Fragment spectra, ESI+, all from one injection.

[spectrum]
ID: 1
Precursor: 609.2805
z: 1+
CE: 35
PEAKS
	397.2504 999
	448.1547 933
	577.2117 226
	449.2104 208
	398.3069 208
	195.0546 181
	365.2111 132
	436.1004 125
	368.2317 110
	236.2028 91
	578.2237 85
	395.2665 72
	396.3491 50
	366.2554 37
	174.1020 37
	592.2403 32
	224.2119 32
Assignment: [M+H]+ of C33H40N2O9; best candidate, uncertain: Reserpine, COC(=O)C1C2CC3c4[nH]c5cc(OC)ccc5c4CCN3CC2CC(OC(=O)c2cc(OC)c(OC)c(OC)c2)C1OC. This scan alone may not settle the call. Confidence 0.57. Retention 0.3 min.
Structure candidates for C33H40N2O9 [M+H]+, most likely first: Reserpine, COC(=O)C1C2CC3c4[nH]c5cc(OC)ccc5c4CCN3CC2CC(OC(=O)c2cc(OC)c(OC)c(OC)c2)C1OC: 57%; Methoserpidine, COC(=O)C1C2CC3c4[nH]c5ccc(OC)cc5c4CCN3CC2CC(OC(=O)c2cc(OC)c(OC)c(OC)c2)C1OC: 7%; other: 36%
Peak assignments: m/z 436.1004 C23H18NO8+ (loss of C10H23NO); m/z 365.2111 C24H29O3+; m/z 236.2028 C15H26NO+; m/z 195.0546 C12H7N2O+

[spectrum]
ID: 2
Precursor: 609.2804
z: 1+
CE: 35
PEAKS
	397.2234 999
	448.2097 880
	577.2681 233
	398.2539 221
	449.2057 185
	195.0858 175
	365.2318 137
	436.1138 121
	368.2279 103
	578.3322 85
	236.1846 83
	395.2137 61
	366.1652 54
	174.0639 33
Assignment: [M+H]+ of C33H40N2O9; best candidate, uncertain: Reserpine, COC(=O)C1C2CC3c4[nH]c5cc(OC)ccc5c4CCN3CC2CC(OC(=O)c2cc(OC)c(OC)c(OC)c2)C1OC. This scan alone may not settle the call. Confidence 0.52. Retention 0.3 min.
Structure candidates for C33H40N2O9 [M+H]+, most likely first: Reserpine, COC(=O)C1C2CC3c4[nH]c5cc(OC)ccc5c4CCN3CC2CC(OC(=O)c2cc(OC)c(OC)c(OC)c2)C1OC: 52%; Methoserpidine, COC(=O)C1C2CC3c4[nH]c5ccc(OC)cc5c4CCN3CC2CC(OC(=O)c2cc(OC)c(OC)c(OC)c2)C1OC: 17%; other: 31%
Peak assignments: m/z 449.2057 C26H29N2O5+ (loss of C7H12O4); m/z 448.2097 C27H30NO5+ (loss of C6H11NO4); m/z 397.2234 C21H33O7+; m/z 395.2137 C27H27N2O+; m/z 236.1846 C11H26NO4+; m/z 195.0858 C7H15O6+

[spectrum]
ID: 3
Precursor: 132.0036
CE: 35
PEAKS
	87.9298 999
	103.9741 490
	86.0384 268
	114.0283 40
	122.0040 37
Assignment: Reads as inorganic or metal-containing ion. This scan alone may not settle the call. Confidence 0.78. Retention 0.3 min.

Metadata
Organism listed for the study: Cucurbita maxima
MS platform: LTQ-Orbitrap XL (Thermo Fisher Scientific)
Sample metadata: isolate: KDRI2022_SE67_CM0001; treatment: boiled; tissue: fruit
Dataset: LC-MS analysis of boiled squash
